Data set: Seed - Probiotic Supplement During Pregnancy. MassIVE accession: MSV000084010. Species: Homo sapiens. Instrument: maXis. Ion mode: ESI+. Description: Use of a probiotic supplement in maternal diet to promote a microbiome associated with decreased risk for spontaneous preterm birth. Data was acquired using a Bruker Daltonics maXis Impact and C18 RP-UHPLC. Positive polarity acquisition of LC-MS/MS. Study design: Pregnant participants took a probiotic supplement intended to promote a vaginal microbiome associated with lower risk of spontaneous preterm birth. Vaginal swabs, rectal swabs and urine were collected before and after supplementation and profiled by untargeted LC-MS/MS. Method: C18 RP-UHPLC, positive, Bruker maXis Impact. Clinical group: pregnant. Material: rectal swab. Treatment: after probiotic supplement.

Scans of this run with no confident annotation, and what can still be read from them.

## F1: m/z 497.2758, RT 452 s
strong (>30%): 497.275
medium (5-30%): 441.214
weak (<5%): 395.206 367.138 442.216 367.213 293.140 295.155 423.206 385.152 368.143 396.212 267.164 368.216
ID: Ion C28H43NaO4P+, likely [M+Na]+ of C28H43O4P; structure open. Another ion of the same compound would help confirm this.
Fragment ions: 497.275 C28H43NaO4P+ precursor | 441.214 C24H35NaO4P+ | 423.206 C24H33NaO3P+ | 385.152 C20H27NaO4P+

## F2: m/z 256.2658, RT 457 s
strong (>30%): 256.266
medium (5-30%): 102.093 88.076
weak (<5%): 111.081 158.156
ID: Ion C16H34NO+, likely [M+H]+ of C16H33NO; structure open.
Fragment ions: 256.266 C16H34NO+ precursor | 111.081 C7H11O+ | 102.093 C5H12NO+ | 88.076 C4H10NO+

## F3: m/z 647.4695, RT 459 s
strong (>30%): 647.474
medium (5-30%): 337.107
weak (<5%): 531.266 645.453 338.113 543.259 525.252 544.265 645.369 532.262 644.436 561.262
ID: Tentative formulas, best first: C42H63O5+ (score 0.12, explains 43%). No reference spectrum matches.

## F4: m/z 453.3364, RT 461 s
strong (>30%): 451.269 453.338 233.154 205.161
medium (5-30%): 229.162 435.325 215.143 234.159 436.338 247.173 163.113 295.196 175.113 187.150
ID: Composition C30H45O3+; not identified further.
Fragment ions: 453.338 C30H45O3+ precursor | 435.325 C30H43O2+ | 233.154 C15H21O2+ | 229.162 C16H21O+ | 215.143 C15H19O+ | 205.161 C14H21O+ | 187.150 C14H19+ | 175.113 C12H15O+ | 163.113 C11H15O+

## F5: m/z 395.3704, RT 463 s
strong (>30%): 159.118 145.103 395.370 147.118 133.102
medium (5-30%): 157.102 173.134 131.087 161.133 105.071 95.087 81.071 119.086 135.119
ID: Ion C29H47+, likely [M+H-2H2O]+ of C29H50O2; structure open.
Fragment ions: 395.370 C29H47+ precursor | 173.134 C13H17+ | 161.133 C12H17+ | 159.118 C12H15+ | 157.102 C12H13+ | 147.118 C11H15+ | 145.103 C11H13+ | 135.119 C10H15+ | 133.102 C10H13+ | 131.087 C10H11+ | 119.086 C9H11+ | 105.071 C8H9+ | 95.087 C7H11+ | 81.071 C6H9+

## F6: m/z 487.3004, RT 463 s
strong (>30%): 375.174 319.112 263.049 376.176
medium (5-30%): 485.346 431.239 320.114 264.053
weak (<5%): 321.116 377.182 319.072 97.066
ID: [M+H]+ of C29H43O4P; best candidate, uncertain: CC(C)(C)c1cc2c(c(C(C)(C)C)c1)OP(=O)(O)Oc1c(cc(C(C)(C)C)cc1C(C)(C)C)C2.
Ranked candidates for C29H43O4P [M+H]+: CC(C)(C)c1cc2c(c(C(C)(C)C)c1)OP(=O)(O)Oc1c(cc(C(C)(C)C)cc1C(C)(C)C)C2 58% | not listed 42%
Fragment ions: 431.239 C25H36O4P+ | 375.174 C21H28O4P+ | 319.112 C17H20O4P+

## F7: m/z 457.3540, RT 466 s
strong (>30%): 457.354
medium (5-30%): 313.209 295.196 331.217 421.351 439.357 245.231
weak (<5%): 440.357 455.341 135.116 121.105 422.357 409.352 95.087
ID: Neutral losses: CH4S to 409.352. Small ions: 95.087 C7H11+. Formula: undetermined. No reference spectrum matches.

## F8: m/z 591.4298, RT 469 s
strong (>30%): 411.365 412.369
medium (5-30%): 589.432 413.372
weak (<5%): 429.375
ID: Best ion formula, uncertain: C35H59O7+. This scan alone may not settle the call.
Ranked candidates for C35H58O7 [M+H]+: CCC(CCC(C)C1CCC2C3C(=O)C=C4CC(OC5OC(CO)C(O)C(O)C5O)CCC4(C)C3CCC12C)C(C)C 28% | not listed 72%
Fragment ions: 411.365 C29H47O+

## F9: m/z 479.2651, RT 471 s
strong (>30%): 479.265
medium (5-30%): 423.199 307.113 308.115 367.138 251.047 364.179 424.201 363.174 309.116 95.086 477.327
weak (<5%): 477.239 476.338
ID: Neutral losses: C4H8 to 423.199. Small ions: 95.086 C7H11+. Formula: undetermined. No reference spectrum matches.

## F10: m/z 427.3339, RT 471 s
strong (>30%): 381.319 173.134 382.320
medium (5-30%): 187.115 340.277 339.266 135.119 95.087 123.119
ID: Small ions: 135.119 C10H15+, 123.119 C9H15+, 95.087 C7H11+. Tentative formulas, best first: C27H43N2O2+ (score 0.25, explains 90%). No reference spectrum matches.

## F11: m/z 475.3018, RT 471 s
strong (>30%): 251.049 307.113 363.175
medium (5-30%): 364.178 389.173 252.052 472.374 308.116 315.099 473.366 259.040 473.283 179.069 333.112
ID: Best ion formula, uncertain: C28H44O4P+.

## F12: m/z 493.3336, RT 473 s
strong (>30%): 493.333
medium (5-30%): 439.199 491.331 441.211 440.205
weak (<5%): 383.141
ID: Best ion formula, uncertain: C30H46NaO4+. Another ion of the same compound would help confirm this.

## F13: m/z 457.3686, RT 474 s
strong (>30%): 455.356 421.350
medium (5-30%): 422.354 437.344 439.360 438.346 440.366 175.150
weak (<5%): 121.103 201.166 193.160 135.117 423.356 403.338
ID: Best ion formula, uncertain: C30H49O3+. This scan alone may not settle the call.

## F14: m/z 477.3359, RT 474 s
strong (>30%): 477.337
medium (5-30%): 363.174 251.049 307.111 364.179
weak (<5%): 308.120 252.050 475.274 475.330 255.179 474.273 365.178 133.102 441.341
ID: Best ion formula, uncertain: C30H46NaO3+. Another ion of the same compound would help confirm this.

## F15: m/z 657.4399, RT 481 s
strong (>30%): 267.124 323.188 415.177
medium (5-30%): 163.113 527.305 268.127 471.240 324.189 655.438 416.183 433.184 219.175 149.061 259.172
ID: [M+H]+ of C39H60O8; best candidate, uncertain: CC(C)(C)c1cc(CCC(=O)OCC(CO)(CO)COC(=O)CCc2cc(C(C)(C)C)c(O)c(C(C)(C)C)c2)cc(C(C)(C)C)c1O.
Ranked candidates for C39H60O8 [M+H]+: CC(C)(C)c1cc(CCC(=O)OCC(CO)(CO)COC(=O)CCc2cc(C(C)(C)C)c(O)c(C(C)(C)C)c2)cc(C(C)(C)C)c1O 64% | CC(C)(C)c1cc(CCC(=O)OCC(C)(COC(=O)CCc2cc(C(C)(C)C)c(O)c(C(C)(C)C)c2)C(O)O)cc(C(C)(C)C)c1O 7% | not listed 29%
Fragment ions: 527.305 C31H43O7+ | 471.240 C27H35O7+ | 433.184 C23H29O8+ | 415.177 C23H27O7+ | 323.188 C18H27O5+ | 267.124 C14H19O5+ | 259.172 C17H23O2+ | 219.175 C15H23O+ | 163.113 C11H15O+ | 149.061 C9H9O2+

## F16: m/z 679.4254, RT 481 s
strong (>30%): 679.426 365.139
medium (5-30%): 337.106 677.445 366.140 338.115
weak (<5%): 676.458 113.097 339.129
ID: [M+Na]+ of C39H60O8; best candidate, uncertain: CC(C)(C)c1cc(CCC(=O)OCC(CO)(CO)COC(=O)CCc2cc(C(C)(C)C)c(O)c(C(C)(C)C)c2)cc(C(C)(C)C)c1O. Another ion of the same compound would help confirm this.
Fragment ions: 679.426 C39H60NaO8+ precursor | 113.097 C7H13O+

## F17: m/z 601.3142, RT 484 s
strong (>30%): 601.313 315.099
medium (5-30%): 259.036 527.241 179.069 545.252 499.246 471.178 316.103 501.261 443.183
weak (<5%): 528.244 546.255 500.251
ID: Ion C28H51NaO10P+, likely [M+Na]+ of C28H51O10P; structure open. This scan alone may not settle the call.
Fragment ions: 601.313 C28H51NaO10P+ precursor | 545.252 C24H43NaO10P+ | 527.241 C24H41NaO9P+ | 471.178 C20H33NaO9P+ | 443.183 C19H33NaO8P+

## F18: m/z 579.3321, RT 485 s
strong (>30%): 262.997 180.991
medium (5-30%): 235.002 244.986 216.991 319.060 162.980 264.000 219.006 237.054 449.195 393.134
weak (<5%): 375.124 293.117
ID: Best ion formula, uncertain: C28H52O10P+. This scan alone may not settle the call.

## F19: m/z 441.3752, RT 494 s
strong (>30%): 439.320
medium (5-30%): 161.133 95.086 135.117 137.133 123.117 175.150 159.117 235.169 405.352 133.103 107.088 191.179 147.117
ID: Neutral losses: 2 H2O to 405.352. Formula: undetermined. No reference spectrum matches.

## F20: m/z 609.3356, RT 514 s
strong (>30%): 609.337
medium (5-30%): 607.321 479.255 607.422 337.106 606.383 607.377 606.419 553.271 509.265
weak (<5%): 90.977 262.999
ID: Reads as siloxane background ion. This scan alone may not settle the call.

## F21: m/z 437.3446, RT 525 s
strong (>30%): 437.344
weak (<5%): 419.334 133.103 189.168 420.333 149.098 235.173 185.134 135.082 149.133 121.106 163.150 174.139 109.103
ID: Composition C30H45O2+; not identified further. This scan alone may not settle the call.
Ranked candidates for C30H44O2 [M+H]+: CC1(C)CCC2(C)CCC3(C)C(=CC(=O)C4C5(C)C=CC(=O)C(C)(C)C5CCC43C)C2C1 (in silico) 8% | CC1CCC2(C)CCC3(C)C(=CC(=O)C4C5(C)C=CC(=O)C(C)(C)C5CCC43C)C2C1C (in silico) 6% | not listed 86%
Fragment ions: 437.344 C30H45O2+ precursor | 419.334 C30H43O+ | 185.134 C14H17+ | 163.150 C12H19+ | 149.133 C11H17+ | 135.082 C9H11O+ | 133.103 C10H13+ | 109.103 C8H13+

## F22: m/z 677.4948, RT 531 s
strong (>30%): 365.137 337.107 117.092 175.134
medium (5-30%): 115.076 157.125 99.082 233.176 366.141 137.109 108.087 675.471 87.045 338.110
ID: Best ion formula, uncertain: C40H69O8+. Another ion of the same compound would help confirm this.

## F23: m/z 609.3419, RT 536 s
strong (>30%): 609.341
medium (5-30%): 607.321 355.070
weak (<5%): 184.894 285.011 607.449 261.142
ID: Reads as siloxane background ion. This scan alone may not settle the call.

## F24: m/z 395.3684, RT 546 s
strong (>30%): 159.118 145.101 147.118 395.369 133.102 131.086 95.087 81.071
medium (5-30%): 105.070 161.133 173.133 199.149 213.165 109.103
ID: Best ion formula, uncertain: C29H47+. Class: Steroids and steroid derivatives.
Ranked candidates: Ikshusterol, CCC(CCC(C)C1CCC2C3C(O)C=C4CC(O)CCC4(C)C3CCC12C)C(C)C as [M+H-2H2O]+ 19% | Stigmast-4-ene-3,6-diol, CCC(CCC(C)C1CCC2C3CC(O)C4=CC(O)CCC4(C)C3CCC12C)C(C)C as [M+H-2H2O]+ 4% | CCC(CCC(C)C1CCC2C3C=CC4=CC=CCC4(C)C3CCC12C)C(C)C as [M+H]+ 4% | not listed 73%
Fragment ions: 395.369 C29H47+ precursor | 213.165 C16H21+ | 199.149 C15H19+ | 173.133 C13H17+ | 161.133 C12H17+ | 159.118 C12H15+ | 147.118 C11H15+ | 145.101 C11H13+ | 133.102 C10H13+ | 131.086 C10H11+ | 109.103 C8H13+ | 105.070 C8H9+ | 95.087 C7H11+ | 81.071 C6H9+

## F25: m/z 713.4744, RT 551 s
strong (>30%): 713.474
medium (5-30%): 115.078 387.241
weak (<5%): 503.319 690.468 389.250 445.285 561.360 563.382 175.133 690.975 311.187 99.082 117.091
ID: Formula: undetermined. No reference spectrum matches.

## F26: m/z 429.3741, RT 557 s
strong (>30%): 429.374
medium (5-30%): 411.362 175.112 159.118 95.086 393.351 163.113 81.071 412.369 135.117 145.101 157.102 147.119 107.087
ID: [M+H]+ of C29H48O2; a weak lead is CCC(CCC(C)C1CCC2C3C(=O)C=C4CC(O)CCC4(C)C3CCC12C)C(C)C or something close to it. Class: Steroids and steroid derivatives.
Ranked candidates for C29H48O2 [M+H]+: CCC(CCC(C)C1CCC2C3C(=O)C=C4CC(O)CCC4(C)C3CCC12C)C(C)C 24% | 6alpha-hydroxystigmast-4-en-3-one, CCC(CCC(C)C1CCC2C3CC(O)C4=CC(=O)CCC4(C)C3CCC12C)C(C)C 10% | CCC(CCC(C)C1CCC2C3C(C=O)=C4CC(O)CCC4(C)C3CCC12C)C(C)C 5% | not listed 61%
Fragment ions: 429.374 C29H49O2+ precursor | 411.362 C29H47O+ | 393.351 C29H45+ | 175.112 C12H15O+ | 163.113 C11H15O+ | 159.118 C12H15+ | 157.102 C12H13+ | 147.119 C11H15+ | 145.101 C11H13+ | 135.117 C10H15+ | 107.087 C8H11+ | 95.086 C7H11+ | 81.071 C6H9+

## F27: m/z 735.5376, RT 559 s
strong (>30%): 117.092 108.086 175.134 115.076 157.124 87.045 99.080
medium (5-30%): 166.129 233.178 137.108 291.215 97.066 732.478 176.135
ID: Small ions: 97.066 C6H9O+, 87.045 C4H7O2+. Formula: undetermined. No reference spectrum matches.

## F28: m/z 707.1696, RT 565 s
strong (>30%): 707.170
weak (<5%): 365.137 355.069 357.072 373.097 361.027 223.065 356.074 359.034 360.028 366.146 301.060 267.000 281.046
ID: Reads as siloxane background ion. This scan alone may not settle the call.

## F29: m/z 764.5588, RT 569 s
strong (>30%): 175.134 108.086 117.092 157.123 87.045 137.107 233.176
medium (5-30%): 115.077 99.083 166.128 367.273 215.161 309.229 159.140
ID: Ion C44H79NO7P+, likely [M+H]+ of C44H78NO7P; structure open. This scan alone may not settle the call.
Fragment ions: 233.176 C12H25O4+ | 175.134 C9H19O3+ | 157.123 C9H17O2+ | 117.092 C6H13O2+ | 115.077 C6H11O2+ | 87.045 C4H7O2+
